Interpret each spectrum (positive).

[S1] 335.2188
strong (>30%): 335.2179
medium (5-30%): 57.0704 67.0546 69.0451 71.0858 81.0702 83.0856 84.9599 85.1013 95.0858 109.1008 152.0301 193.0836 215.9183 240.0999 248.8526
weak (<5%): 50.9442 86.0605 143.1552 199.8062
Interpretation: Ion formula probably C18H32NaO4+. This scan alone may not settle the call. Retention 6.9 min.

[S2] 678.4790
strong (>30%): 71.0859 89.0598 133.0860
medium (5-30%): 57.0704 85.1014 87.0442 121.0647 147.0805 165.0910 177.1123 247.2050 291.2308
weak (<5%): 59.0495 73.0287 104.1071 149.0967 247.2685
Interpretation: Tentatively CC(C)CCCCCCc1ccc(OCCOCCOCCOCCOCCOCCOCCOCCOCCOCCO)cc1 or a related isomer (C35H64O11, [M+NH4]+). Class: Phenol ethers. Retention 6.9 min.
Structure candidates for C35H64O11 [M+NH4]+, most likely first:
- CCCCCCCCCc1ccc(OCCOCCOCCOCCOCCOCCOCCOCCOCCOCCO)cc1 (0.29)
- CCCCCCC(C)(C)c1ccc(OCCOCCOCCOCCOCCOCCOCCOCCOCCOCCO)cc1 (0.14)
- CC(C)C(C)CC(C)(C)c1ccc(OCCOCCOCCOCCOCCOCCOCCOCCOCCOCCO)cc1 (0.06)
- CC(C)CCCCCCc1ccc(OCCOCCOCCOCCOCCOCCOCCOCCOCCOCCO)cc1 (0.03)
- other (0.48)
Peak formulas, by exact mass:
- 291.2308 C19H31O2+
- 247.2050 C17H27O+
- 177.1123 C8H17O4+
- 165.0910 C10H13O2+
- 149.0967 C10H13O+
- 147.0805 C10H11O+
- 133.0860 C6H13O3+
- 121.0647 C8H9O+
- 89.0598 C4H9O2+
- 87.0442 C4H7O2+
- 85.1014 C6H13+
- 71.0859 C5H11+
- 57.0704 C4H9+

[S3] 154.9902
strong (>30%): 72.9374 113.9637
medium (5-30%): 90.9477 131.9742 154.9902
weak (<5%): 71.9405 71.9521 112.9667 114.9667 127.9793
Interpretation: Likely inorganic or metal-containing ion. Retention 6.9 min.

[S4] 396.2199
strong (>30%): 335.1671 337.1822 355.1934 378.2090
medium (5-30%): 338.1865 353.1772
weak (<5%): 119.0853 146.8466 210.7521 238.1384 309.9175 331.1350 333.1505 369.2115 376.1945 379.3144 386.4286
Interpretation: Precursor loses H2O to 378.2090. Formula candidates: C21H34NO4S+ (69% of fragment height). Under C21H34NO4S+: main product ions: 378.2090 C21H32NO3S+, 355.1934 C19H31O4S+, 353.1772 C19H29O4S+, 337.1822 C19H29O3S+, 335.1671 C19H27O3S+. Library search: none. Retention 6.9 min.

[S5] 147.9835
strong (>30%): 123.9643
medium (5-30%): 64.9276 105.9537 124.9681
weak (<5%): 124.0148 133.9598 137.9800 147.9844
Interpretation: Likely inorganic or metal-containing ion. Retention 6.9 min.

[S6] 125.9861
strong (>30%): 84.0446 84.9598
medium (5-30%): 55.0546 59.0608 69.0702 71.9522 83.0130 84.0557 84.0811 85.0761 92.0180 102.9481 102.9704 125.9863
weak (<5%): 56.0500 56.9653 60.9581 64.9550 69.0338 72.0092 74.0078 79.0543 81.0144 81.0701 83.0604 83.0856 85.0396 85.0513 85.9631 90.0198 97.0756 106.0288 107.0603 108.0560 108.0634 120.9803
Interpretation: Likely inorganic or metal-containing ion. This scan alone may not settle the call. Retention 6.9 min.

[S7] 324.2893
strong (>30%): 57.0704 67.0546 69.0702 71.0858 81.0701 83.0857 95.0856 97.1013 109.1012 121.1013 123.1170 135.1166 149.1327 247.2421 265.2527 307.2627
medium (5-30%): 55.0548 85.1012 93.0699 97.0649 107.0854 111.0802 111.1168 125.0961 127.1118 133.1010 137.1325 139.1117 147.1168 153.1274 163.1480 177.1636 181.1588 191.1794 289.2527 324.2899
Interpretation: C20H38NO2+; most likely C20H34O2 as [M+NH4]+. No structure assigned. Retention 6.9 min.
Peak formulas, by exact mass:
- 324.2899 precursor
- 307.2627 C20H35O2+ (loss of NH3)
- 289.2527 C20H33O+ (loss of H2O + NH3)
- 265.2527 C18H33O+ (loss of C2H5NO)
- 247.2421 C18H31+ (loss of C2H7NO2)
- 191.1794 C14H23+
- 181.1588 C12H21O+
- 177.1636 C13H21+
- 163.1480 C12H19+
- 153.1274 C10H17O+
- 149.1327 C11H17+
- 147.1168 C11H15+
- 139.1117 C9H15O+
- 137.1325 C10H17+
- 135.1166 C10H15+
- 133.1010 C10H13+
- 127.1118 C8H15O+
- 125.0961 C8H13O+
- 123.1170 C9H15+
- 121.1013 C9H13+
- 111.1168 C8H15+
- 111.0802 C7H11O+
- 109.1012 C8H13+
- 107.0854 C8H11+
- 97.1013 C7H13+
- 97.0649 C6H9O+
- 95.0856 C7H11+
- 93.0699 C7H9+
- 85.1012 C6H13+
- 83.0857 C6H11+
- 81.0701 C6H9+
- 71.0858 C5H11+
- 69.0702 C5H9+
- 67.0546 C5H7+
- 57.0704 C4H9+
- 55.0548 C4H7+

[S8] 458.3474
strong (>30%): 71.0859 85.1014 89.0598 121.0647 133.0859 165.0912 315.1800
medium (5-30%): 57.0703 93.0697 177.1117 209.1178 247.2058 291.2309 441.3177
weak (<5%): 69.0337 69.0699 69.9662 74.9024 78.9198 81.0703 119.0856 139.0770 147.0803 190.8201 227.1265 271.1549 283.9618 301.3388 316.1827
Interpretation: Tentatively CCCCCCCCCc1ccc(OCCOCCOCCOCCOCCO)cc1 or a related isomer (C25H44O6, [M+NH4]+). Class: Benzene and substituted derivatives. Retention 7.0 min.
Structure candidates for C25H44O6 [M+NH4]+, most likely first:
- CCCCCCC(C)(C)c1ccc(OCCOCCOCCOCCOCCO)cc1 (0.28)
- CCCCCCCCCc1ccc(OCCOCCOCCOCCOCCO)cc1 (0.14)
- other (0.58)
Peak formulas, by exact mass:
- 315.1800 C16H27O6+
- 247.2058 C17H27O+
- 209.1178 C12H17O3+
- 165.0912 C10H13O2+
- 147.0803 C10H11O+
- 121.0647 C8H9O+
- 93.0697 C7H9+
- 85.1014 C6H13+
- 71.0859 C5H11+
- 57.0703 C4H9+

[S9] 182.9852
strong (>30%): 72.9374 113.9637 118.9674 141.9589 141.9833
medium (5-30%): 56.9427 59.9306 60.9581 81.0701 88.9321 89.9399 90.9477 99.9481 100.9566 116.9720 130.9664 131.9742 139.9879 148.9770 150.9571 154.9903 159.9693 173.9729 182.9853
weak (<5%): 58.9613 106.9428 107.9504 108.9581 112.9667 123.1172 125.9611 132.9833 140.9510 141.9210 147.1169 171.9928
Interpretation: Likely inorganic or metal-containing ion. Retention 6.9 min.

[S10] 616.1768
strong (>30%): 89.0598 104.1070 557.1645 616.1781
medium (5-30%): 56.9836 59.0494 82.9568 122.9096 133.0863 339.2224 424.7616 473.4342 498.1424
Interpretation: Low-mass fragments fit 133.0863 C6H13O3+, 104.1070 C5H14NO+, 89.0598 C4H9O2+, 59.0494 C3H7O+. Often a marker: 133.0863 (polyethylene glycol unit), 104.1070 (choline), 89.0598 (polyethylene glycol unit); isomers are possible. No formula scored well. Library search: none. Retention 7.0 min.

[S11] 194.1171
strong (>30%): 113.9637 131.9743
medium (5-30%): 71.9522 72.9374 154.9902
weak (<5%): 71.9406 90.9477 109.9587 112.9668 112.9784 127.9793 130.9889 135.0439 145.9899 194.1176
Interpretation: The ion is C11H16NO2+. This scan alone may not settle the call. Much of the strong signal is not assigned to this ion. Retention 6.8 min.

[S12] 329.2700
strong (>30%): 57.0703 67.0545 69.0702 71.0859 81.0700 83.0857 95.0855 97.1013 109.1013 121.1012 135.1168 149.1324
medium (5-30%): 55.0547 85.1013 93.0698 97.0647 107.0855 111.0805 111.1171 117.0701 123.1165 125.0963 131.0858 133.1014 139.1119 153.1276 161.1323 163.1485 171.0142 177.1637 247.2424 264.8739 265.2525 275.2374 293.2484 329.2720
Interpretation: Likely Nonadecandioic acid, O=C(O)CCCCCCCCCCCCCCCCCC(=O)O or a close isomer (C19H36O4, [M+H]+). Class: Fatty Acyls. Retention 6.9 min.
Structure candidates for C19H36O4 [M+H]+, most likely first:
- Nonadecandioic acid, O=C(O)CCCCCCCCCCCCCCCCCC(=O)O (0.74)
- other (0.26)
Peak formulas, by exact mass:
- 329.2720 precursor
- 293.2484 C19H33O2+ (loss of 2 H2O)
- 275.2374 C19H31O+ (loss of 3 H2O)
- 265.2525 C18H33O+ (loss of CH2O2 + H2O)
- 247.2424 C18H31+ (loss of CH6O4)
- 177.1637 C13H21+
- 163.1485 C12H19+
- 161.1323 C12H17+
- 153.1276 C10H17O+
- 149.1324 C11H17+
- 139.1119 C9H15O+
- 135.1168 C10H15+
- 133.1014 C10H13+
- 131.0858 C10H11+
- 125.0963 C8H13O+
- 123.1165 C9H15+
- 121.1012 C9H13+
- 117.0701 C9H9+
- 111.1171 C8H15+
- 111.0805 C7H11O+
- 109.1013 C8H13+
- 107.0855 C8H11+
- 97.1013 C7H13+
- 97.0647 C6H9O+
- 95.0855 C7H11+
- 93.0698 C7H9+
- 85.1013 C6H13+
- 83.0857 C6H11+
- 81.0700 C6H9+
- 71.0859 C5H11+
- 69.0702 C5H9+
- 67.0545 C5H7+
- 57.0703 C4H9+
- 55.0547 C4H7+

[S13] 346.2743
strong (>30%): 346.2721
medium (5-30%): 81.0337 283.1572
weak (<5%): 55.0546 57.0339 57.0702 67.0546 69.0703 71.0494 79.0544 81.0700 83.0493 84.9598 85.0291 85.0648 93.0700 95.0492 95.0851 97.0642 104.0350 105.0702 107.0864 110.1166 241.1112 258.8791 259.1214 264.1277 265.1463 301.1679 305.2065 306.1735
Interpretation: Ion formula probably C22H36NO2+. This spectrum alone may not be enough to confirm it. Retention 6.8 min.
Peak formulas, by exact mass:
- 346.2721 precursor
- 107.0864 C8H11+
- 105.0702 C8H9+
- 97.0642 C6H9O+
- 95.0851 C7H11+
- 95.0492 C6H7O+
- 93.0700 C7H9+
- 85.0648 C5H9O+
- 85.0291 C4H5O2+
- 83.0493 C5H7O+
- 81.0700 C6H9+
- 81.0337 C5H5O+
- 79.0544 C6H7+
- 71.0494 C4H7O+
- 69.0703 C5H9+
- 67.0546 C5H7+
- 57.0702 C4H9+
- 57.0339 C3H5O+
- 55.0546 C4H7+

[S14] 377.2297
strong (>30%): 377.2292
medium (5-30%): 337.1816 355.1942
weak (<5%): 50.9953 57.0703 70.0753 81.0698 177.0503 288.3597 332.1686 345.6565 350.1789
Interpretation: The ion is C20H34NaO5+. Another ion of the same compound would help confirm this. Retention 6.9 min.

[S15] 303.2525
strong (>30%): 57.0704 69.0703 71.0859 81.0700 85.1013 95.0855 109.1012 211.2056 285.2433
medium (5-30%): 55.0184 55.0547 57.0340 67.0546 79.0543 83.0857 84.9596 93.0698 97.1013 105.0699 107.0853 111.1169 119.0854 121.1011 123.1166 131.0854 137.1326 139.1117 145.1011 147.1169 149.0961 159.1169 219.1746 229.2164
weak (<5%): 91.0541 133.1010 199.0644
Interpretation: C17H35O4+; most likely C17H34O4 as [M+H]+. No structure assigned. Class: Glycerolipids. Retention 6.9 min.
Peak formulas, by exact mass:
- 285.2433 C17H33O3+ (loss of H2O)
- 229.2164 C14H29O2+ (loss of C3H6O2)
- 219.1746 C15H23O+ (loss of C2H12O3)
- 211.2056 C14H27O+ (loss of C3H8O3)
- 159.1169 C12H15+
- 149.0961 C10H13O+
- 147.1169 C11H15+
- 145.1011 C11H13+
- 139.1117 C9H15O+
- 137.1326 C10H17+
- 133.1010 C10H13+
- 131.0854 C10H11+
- 123.1166 C9H15+
- 121.1011 C9H13+
- 119.0854 C9H11+
- 111.1169 C8H15+
- 109.1012 C8H13+
- 107.0853 C8H11+
- 105.0699 C8H9+
- 97.1013 C7H13+
- 95.0855 C7H11+
- 93.0698 C7H9+
- 91.0541 C7H7+
- 85.1013 C6H13+
- 83.0857 C6H11+
- 81.0700 C6H9+
- 79.0543 C6H7+
- 71.0859 C5H11+
- 69.0703 C5H9+
- 67.0546 C5H7+
- 57.0704 C4H9+
- 57.0340 C3H5O+
- 55.0547 C4H7+
- 55.0184 C3H3O+

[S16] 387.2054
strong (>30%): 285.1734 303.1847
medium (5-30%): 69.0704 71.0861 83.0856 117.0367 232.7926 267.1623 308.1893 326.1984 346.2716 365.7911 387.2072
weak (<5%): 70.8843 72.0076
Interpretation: Low-mass fragments fit 83.0856 C6H11+, 71.0861 C5H11+, 69.0704 C5H9+. Formula candidates: C25H27N2O2+ (75% of fragment height); C17H31N4O4S+ (80% of fragment height). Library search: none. Retention 6.9 min.

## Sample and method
Sample origin: Mus musculus
MS platform: Q Exactive
Preparation in this study: Serum extracted with methanol-water (4:1), with sulfonamide internal standards; reverse-phase C18 LC, Q Exactive, positive electrospray.
Study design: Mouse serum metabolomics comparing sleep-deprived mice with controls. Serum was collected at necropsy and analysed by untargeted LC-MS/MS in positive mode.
This injection: method: C18 reverse phase, positive mode, Q Exactive; material: serum; extract: methanol-water (4:1); treatment: control (no sleep deprivation); health: healthy; strain: C57BL/6N
Dataset: ONR Primary - plasma
Keywords: sleep, GNPS, plasma, metabolomics
